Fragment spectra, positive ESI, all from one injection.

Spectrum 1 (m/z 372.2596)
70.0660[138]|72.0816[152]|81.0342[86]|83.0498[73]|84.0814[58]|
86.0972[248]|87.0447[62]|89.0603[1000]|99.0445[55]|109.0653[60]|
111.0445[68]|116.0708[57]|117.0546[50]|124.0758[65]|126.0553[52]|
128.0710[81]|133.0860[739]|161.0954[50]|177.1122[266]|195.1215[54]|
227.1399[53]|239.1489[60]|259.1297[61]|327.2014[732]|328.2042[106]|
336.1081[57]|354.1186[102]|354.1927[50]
Ion formula probably C16H38NO8+. Likely class: Organooxygen compounds. Confidence 0.87. Elutes at 3.5 min.
Annotated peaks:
  327.2014 C14H31O8+ loss of C2H7N
  239.1489 C10H23O6+ loss of C6H15NO2
  177.1122 C8H17O4+ loss of C8H21NO4
  117.0546 C5H9O3+
  111.0445 C6H7O2+
  109.0653 C7H9O+
  99.0445 C5H7O2+
  89.0603 C4H9O2+
  87.0447 C4H7O2+
  83.0498 C5H7O+
  81.0342 C5H5O+

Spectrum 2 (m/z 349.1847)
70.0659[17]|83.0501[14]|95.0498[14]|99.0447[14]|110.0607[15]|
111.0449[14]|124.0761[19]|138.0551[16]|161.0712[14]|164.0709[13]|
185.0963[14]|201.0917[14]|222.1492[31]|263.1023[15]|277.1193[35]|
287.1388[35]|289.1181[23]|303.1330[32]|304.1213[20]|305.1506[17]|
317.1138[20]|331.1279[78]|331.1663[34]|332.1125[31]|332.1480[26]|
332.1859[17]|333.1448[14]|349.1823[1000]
Low-mass fragments fit 124.0761 C7H10NO+, 111.0449 C6H7O2+, 110.0607 C6H8NO+, 99.0447 C5H7O2+, 95.0498 C6H7O+, 83.0501 C5H7O+, 70.0659 C4H8N+. Commonly read as 70.0659 (proline immonium), though other structures fit. Formula: undetermined. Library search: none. Elutes at 3.6 min.

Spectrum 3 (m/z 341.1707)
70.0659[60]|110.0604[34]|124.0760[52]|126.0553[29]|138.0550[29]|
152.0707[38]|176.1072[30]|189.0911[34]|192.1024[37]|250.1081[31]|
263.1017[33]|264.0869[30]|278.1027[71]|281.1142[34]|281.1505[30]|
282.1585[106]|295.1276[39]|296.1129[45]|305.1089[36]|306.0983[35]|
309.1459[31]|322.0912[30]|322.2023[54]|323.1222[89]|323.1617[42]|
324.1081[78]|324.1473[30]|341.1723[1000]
Ion formula probably C16H25N2O6+. Confidence 0.52. Elutes at 3.6 min.
Annotated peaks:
  341.1723 precursor
  323.1617 C16H23N2O5+ loss of H2O
  309.1459 C15H21N2O5+ loss of CH4O
  296.1129 C14H18NO6+ loss of C2H7N
  282.1585 C14H22N2O4+•
  281.1505 C14H21N2O4+ loss of C2H4O2
  281.1142 C13H17N2O5+ loss of C3H8O
  278.1027 C14H16NO5+ loss of C2H9NO
  264.0869 C13H14NO5+ loss of C3H11NO
  250.1081 C13H16NO4+ loss of C3H9NO2
  192.1024 C11H14NO2+ loss of C5H11NO4
  189.0911 C12H13O2+ loss of C4H12N2O4
  176.1072 C11H14NO+ loss of C5H11NO5
  152.0707 C8H10NO2+ loss of C8H15NO4
  138.0550 C7H8NO2+
  126.0553 C6H8NO2+
  124.0760 C7H10NO+
  110.0604 C6H8NO+
  70.0659 C4H8N+

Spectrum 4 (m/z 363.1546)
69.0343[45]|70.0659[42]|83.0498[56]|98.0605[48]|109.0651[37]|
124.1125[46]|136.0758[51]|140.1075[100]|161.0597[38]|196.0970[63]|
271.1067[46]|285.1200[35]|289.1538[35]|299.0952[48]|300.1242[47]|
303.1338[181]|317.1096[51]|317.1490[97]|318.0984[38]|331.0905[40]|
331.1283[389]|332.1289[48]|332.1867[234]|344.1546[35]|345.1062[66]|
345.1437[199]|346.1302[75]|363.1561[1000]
Ion formula probably C18H23N2O6+. This scan alone may not settle the call. Elutes at 3.6 min.

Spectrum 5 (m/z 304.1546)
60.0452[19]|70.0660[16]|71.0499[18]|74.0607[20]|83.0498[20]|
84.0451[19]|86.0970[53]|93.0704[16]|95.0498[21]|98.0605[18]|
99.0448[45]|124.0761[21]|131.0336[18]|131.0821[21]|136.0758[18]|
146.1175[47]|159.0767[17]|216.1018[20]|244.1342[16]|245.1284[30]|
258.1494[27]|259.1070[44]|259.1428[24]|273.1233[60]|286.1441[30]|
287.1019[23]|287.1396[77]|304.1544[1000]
Ion C17H22NO4+, likely [M+H]+ of C17H21NO4; structure open. Confidence 0.80. Elutes at 3.6 min.
Annotated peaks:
  304.1544 precursor
  286.1441 C17H20NO3+ loss of H2O
  258.1494 C16H20NO2+ loss of CH2O2
  244.1342 C15H18NO2+ loss of C2H4O2
  216.1018 C13H14NO2+ loss of C4H8O2
  146.1175 C7H16NO2+ loss of C10H6O2
  136.0758 C8H10NO+ loss of C9H12O3
  131.0336 C5H7O4+ loss of C12H15N
  124.0761 C7H10NO+ loss of C10H12O3
  99.0448 C5H7O2+
  98.0605 C5H8NO+
  95.0498 C6H7O+
  93.0704 C7H9+
  86.0970 C5H12N+
  84.0451 C4H6NO+
  83.0498 C5H7O+
  74.0607 C3H8NO+
  71.0499 C4H7O+
  70.0660 C4H8N+
  60.0452 C2H6NO+

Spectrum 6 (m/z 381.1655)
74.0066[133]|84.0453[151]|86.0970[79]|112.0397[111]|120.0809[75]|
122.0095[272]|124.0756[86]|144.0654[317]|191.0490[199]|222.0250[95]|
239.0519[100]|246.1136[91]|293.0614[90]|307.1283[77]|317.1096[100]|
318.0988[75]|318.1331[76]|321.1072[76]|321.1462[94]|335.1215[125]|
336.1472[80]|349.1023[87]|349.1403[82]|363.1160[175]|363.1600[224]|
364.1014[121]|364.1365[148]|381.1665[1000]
Precursor loses CH4O to 349.1403, C2H4O2 to 321.1462. Low-mass fragments fit 144.0654 C6H10NO3+, 120.0809 C8H10N+, 112.0397 C5H6NO2+, 86.0970 C5H12N+, 84.0453 C4H6NO+. Commonly read as 120.0809 (phenylalanine immonium), 86.0970 (leucine or isoleucine immonium), 84.0453 (glutamate or glutamine fragment), though other structures fit. Formula: undetermined. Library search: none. Elutes at 3.7 min.

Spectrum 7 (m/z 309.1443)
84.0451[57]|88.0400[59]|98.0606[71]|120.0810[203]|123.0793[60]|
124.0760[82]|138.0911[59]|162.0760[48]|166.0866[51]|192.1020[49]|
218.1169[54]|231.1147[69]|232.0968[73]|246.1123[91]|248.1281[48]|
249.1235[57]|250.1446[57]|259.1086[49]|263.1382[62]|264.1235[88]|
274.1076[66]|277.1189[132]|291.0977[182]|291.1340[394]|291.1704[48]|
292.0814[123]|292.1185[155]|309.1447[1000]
Ion C15H21N2O5+, likely [M+H]+ of C15H20N2O5; structure open. Confidence 0.79. Elutes at 3.7 min.
Annotated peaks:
  309.1447 precursor
  292.1185 C15H18NO5+ loss of NH3
  291.1340 C15H19N2O4+ loss of H2O
  277.1189 C14H17N2O4+ loss of CH4O
  274.1076 C15H16NO4+ loss of H2O + NH3
  264.1235 C14H18NO4+ loss of CH3NO
  259.1086 C14H15N2O3+ loss of CH6O2
  250.1446 C14H20NO3+ loss of CHNO2
  249.1235 C13H17N2O3+ loss of C2H4O2
  248.1281 C14H18NO3+ loss of CH3NO2
  246.1123 C14H16NO3+ loss of CH5NO2
  232.0968 C13H14NO3+ loss of C2H7NO2
  192.1020 C11H14NO2+ loss of C4H7NO3
  166.0866 C9H12NO2+ loss of C6H9NO3
  162.0760 C6H12NO4+ loss of C9H9NO
  138.0911 C8H12NO+ loss of C7H9NO4
  124.0760 C7H10NO+ loss of C8H11NO4
  120.0810 C8H10N+ loss of C7H11NO5
  98.0606 C5H8NO+
  88.0400 C3H6NO2+
  84.0451 C4H6NO+

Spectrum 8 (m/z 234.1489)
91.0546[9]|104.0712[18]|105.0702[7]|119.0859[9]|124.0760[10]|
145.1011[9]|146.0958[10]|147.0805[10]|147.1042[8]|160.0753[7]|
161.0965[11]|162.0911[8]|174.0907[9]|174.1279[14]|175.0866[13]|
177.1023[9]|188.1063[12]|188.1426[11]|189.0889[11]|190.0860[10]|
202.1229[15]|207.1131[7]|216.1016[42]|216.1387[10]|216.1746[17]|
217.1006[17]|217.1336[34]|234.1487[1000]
Ion formula probably C14H20NO2+. Elutes at 3.7 min.

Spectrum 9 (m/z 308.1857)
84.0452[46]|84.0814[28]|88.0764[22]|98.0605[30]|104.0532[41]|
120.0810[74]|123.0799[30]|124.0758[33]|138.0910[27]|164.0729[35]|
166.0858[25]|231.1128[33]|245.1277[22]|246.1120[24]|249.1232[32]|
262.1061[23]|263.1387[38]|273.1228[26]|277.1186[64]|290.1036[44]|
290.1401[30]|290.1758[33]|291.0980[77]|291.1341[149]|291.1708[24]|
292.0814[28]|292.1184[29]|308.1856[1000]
Ion formula probably C17H26NO4+. Another ion of the same compound would help confirm this. Elutes at 3.7 min.

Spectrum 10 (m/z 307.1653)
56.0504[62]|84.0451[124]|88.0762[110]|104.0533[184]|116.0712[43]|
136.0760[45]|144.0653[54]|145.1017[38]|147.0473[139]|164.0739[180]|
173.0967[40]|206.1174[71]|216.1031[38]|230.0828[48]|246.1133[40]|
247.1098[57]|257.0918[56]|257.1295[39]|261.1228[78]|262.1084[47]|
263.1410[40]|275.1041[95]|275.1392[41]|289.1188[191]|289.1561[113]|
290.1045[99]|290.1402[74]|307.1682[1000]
Precursor loses NH3 to 290.1402, H2O to 289.1561, CH4O to 275.1392, C2H7N to 262.1084. Low-mass fragments fit 145.1017 C11H13+, 136.0760 C8H10NO+, 116.0712 C5H10NO2+, 88.0762 C4H10NO+, 84.0451 C4H6NO+. Commonly read as 136.0760 (tyrosine immonium), 84.0451 (glutamate or glutamine fragment), though other structures fit. Formula: undetermined. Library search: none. Elutes at 3.7 min.

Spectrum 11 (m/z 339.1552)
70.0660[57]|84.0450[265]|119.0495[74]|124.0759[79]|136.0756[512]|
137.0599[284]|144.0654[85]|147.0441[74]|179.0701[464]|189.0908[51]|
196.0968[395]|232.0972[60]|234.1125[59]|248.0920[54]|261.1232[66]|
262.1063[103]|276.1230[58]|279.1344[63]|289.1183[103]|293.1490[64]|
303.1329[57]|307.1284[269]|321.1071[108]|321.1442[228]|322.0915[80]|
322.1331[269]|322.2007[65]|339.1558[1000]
[M+H]+ of C16H22N2O6; a weak lead is COC(=O)C(N)CCC(=O)NC(Cc1ccc(O)cc1)C(=O)OC or something close to it. Likely class: Carboxylic acids and derivatives. Confidence 0.52. Elutes at 3.7 min.
Annotated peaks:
  339.1558 precursor
  289.1183 C15H17N2O4+ loss of CH6O2
  279.1344 C14H19N2O4+ loss of C2H4O2
  276.1230 C15H18NO4+ loss of CH5NO2
  261.1232 C14H17N2O3+ loss of C2H6O3
  248.0920 C13H14NO4+ loss of C3H9NO2
  234.1125 C13H16NO3+ loss of C3H7NO3
  232.0972 C13H14NO3+ loss of C3H9NO3
  196.0968 C10H14NO3+ loss of C6H9NO3
  189.0908 C12H13O2+ loss of C4H10N2O4
  179.0701 C10H11O3+ loss of C6H12N2O3
  147.0441 C9H7O2+ loss of C7H16N2O4
  144.0654 C6H10NO3+ loss of C10H13NO3
  137.0599 C8H9O2+
  136.0756 C8H10NO+
  124.0759 C7H10NO+
  119.0495 C8H7O+
  84.0450 C4H6NO+
  70.0660 C4H8N+
Ranked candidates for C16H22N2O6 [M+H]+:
  COC(=O)C(N)CCC(=O)NC(Cc1ccc(O)cc1)C(=O)OC: 0.24
  other: 0.76

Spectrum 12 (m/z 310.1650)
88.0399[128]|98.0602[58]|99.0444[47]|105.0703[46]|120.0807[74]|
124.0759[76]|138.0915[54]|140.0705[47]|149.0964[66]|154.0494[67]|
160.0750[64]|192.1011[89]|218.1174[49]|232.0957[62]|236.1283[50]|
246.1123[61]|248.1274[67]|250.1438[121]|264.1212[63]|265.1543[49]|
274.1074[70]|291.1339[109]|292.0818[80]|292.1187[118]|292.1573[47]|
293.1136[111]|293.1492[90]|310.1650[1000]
Ion formula probably C16H24NO5+. Confidence 0.79. Elutes at 3.7 min.
Annotated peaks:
  310.1650 precursor
  250.1438 C14H20NO3+ loss of C2H4O2
  246.1123 C14H16NO3+ loss of C2H8O2
  236.1283 C13H18NO3+ loss of C3H6O2
  218.1174 C13H16NO2+ loss of C3H8O3
  154.0494 C7H8NO3+ loss of C9H16O2
  149.0964 C10H13O+ loss of C6H11NO4
  140.0705 C7H10NO2+ loss of C9H14O3
  138.0915 C8H12NO+ loss of C8H12O4
  124.0759 C7H10NO+ loss of C9H14O4
  120.0807 C8H10N+ loss of C8H14O5
  105.0703 C8H9+
  99.0444 C5H7O2+
  98.0602 C5H8NO+
  88.0399 C3H6NO2+

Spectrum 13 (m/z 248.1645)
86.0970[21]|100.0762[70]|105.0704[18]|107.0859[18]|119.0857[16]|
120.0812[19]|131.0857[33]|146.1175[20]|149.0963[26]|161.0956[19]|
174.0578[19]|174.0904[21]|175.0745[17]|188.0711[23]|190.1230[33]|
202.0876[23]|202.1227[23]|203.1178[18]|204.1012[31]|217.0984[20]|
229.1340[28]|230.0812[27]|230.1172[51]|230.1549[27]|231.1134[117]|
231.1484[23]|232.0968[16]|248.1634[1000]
Precursor loses H2O to 230.1549, C2H6O to 202.1227. Low-mass fragments fit 149.0963 C10H13O+, 131.0857 C10H11+, 120.0812 C8H10N+, 119.0857 C9H11+, 107.0859 C8H11+, 105.0704 C8H9+, 100.0762 C5H10NO+, 86.0970 C5H12N+. Commonly read as 120.0812 (phenylalanine immonium), 86.0970 (leucine or isoleucine immonium), though other structures fit. Formula: undetermined. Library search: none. Elutes at 3.7 min.

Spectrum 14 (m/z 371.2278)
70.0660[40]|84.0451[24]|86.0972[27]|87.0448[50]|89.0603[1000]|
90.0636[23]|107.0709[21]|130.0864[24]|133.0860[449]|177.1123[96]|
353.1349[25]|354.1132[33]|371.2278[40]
[M+H]+ of C16H34O9, probably Octaethylene glycol, OCCOCCOCCOCCOCCOCCOCCOCCO. Confidence 0.89. Elutes at 3.7 min.
Annotated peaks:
  371.2278 precursor
  177.1123 C8H17O4+ (*CCOCCOCCOCCO)
  89.0603 C4H9O2+ (*CCOCCO)
  87.0448 C4H7O2+
Ranked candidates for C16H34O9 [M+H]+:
  Octaethylene glycol, OCCOCCOCCOCCOCCOCCOCCOCCO: 0.89
  other: 0.11

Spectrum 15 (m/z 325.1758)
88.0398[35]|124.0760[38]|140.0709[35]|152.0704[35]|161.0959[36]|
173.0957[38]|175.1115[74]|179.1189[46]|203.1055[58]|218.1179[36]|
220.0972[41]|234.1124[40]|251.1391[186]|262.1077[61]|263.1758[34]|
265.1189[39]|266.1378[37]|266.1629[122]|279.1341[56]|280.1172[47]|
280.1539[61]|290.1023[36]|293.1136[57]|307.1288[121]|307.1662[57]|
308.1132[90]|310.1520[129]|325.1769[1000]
Ion formula probably C16H25N2O5+. Confidence 0.69. Elutes at 3.7 min.
Annotated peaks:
  325.1769 precursor
  307.1662 C16H23N2O4+ loss of H2O
  279.1341 C14H19N2O4+ loss of C2H6O
  266.1629 C14H22N2O3+•
  265.1189 C13H17N2O4+ loss of C3H8O
  263.1758 C15H23N2O2+ loss of CH2O3
  262.1077 C14H16NO4+ loss of C2H9NO
  251.1391 C13H19N2O3+ loss of C3H6O2
  234.1124 C13H16NO3+ loss of C3H9NO2
  220.0972 C12H14NO3+ loss of C4H11NO2
  218.1179 C13H16NO2+ loss of C3H9NO3
  179.1189 C10H15N2O+ loss of C6H10O4
  175.1115 C12H15O+ loss of C4H10N2O4
  173.0957 C12H13O+ loss of C4H12N2O4
  161.0959 C11H13O+ loss of C5H12N2O4
  152.0704 C8H10NO2+ loss of C8H15NO3
  140.0709 C7H10NO2+ loss of C9H15NO3
  124.0760 C7H10NO+
  88.0398 C3H6NO2+

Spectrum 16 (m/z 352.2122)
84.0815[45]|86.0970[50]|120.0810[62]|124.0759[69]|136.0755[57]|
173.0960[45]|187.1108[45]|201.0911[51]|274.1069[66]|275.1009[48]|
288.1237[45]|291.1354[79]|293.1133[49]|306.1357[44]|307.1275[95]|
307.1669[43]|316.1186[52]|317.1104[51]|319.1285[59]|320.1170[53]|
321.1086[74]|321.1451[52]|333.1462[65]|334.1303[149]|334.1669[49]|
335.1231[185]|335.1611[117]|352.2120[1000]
Ion formula probably C19H30NO5+. Another ion of the same compound would help confirm this. Elutes at 3.7 min.

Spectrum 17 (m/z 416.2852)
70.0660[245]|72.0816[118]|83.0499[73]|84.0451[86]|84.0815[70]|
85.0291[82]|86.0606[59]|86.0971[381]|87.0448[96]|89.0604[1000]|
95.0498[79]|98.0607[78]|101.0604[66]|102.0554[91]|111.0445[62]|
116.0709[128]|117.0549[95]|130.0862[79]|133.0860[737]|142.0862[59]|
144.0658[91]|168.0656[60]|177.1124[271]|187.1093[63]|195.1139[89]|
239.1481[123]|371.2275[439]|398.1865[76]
Ion formula probably C18H42NO9+. Confidence 0.88. Elutes at 3.7 min.
Annotated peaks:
  371.2275 C16H35O9+ loss of C2H7N
  177.1124 C8H17O4+
  168.0656 C8H10NO3+
  117.0549 C5H9O3+
  111.0445 C6H7O2+
  101.0604 C5H9O2+
  95.0498 C6H7O+
  89.0604 C4H9O2+
  87.0448 C4H7O2+
  85.0291 C4H5O2+
  83.0499 C5H7O+

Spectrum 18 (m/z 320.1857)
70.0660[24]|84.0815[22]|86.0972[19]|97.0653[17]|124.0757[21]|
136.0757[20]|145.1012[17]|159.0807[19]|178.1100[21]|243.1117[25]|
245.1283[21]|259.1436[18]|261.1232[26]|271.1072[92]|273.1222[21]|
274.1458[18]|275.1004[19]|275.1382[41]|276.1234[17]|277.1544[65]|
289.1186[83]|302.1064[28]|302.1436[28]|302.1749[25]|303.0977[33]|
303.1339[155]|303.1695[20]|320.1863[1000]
Precursor loses H2O to 302.1749, C2H6O to 274.1458. Low-mass fragments fit 145.1012 C11H13+, 97.0653 C6H9O+, 86.0972 C5H12N+, 84.0815 C5H10N+, 70.0660 C4H8N+. Commonly read as 70.0660 (proline immonium), though other structures fit. Formula: undetermined. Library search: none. Elutes at 3.7 min.

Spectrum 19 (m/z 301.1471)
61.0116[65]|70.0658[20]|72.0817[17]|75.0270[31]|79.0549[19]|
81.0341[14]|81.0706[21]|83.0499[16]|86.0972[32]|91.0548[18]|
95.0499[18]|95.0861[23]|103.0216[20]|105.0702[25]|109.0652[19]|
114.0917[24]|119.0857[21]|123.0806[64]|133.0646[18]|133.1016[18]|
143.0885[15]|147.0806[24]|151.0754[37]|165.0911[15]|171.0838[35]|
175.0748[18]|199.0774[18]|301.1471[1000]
The ion at 151.0754 would be the monomer if this is a proton-bound dimer. Low-mass fragments fit 119.0857 C9H11+, 114.0917 C6H12NO+, 109.0652 C7H9O+, 105.0702 C8H9+, 95.0861 C7H11+, 95.0499 C6H7O+, 91.0548 C7H7+, 86.0972 C5H12N+, 83.0499 C5H7O+, 81.0706 C6H9+, 81.0341 C5H5O+, 79.0549 C6H7+, 72.0817 C4H10N+, 70.0658 C4H8N+. Commonly read as 91.0548 (benzyl or tropylium), 86.0972 (leucine or isoleucine immonium), 70.0658 (proline immonium), though other structures fit. Formula: undetermined. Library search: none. Elutes at 3.8 min.

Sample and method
Source given for the study: environmental samples
Study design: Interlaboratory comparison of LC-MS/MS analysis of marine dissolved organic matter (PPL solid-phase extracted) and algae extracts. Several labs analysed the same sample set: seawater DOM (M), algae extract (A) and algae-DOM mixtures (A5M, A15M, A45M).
Sample metadata: method: laboratory 12; material: algae extract 15% in marine DOM; extract: PPL solid-phase extraction
Dataset: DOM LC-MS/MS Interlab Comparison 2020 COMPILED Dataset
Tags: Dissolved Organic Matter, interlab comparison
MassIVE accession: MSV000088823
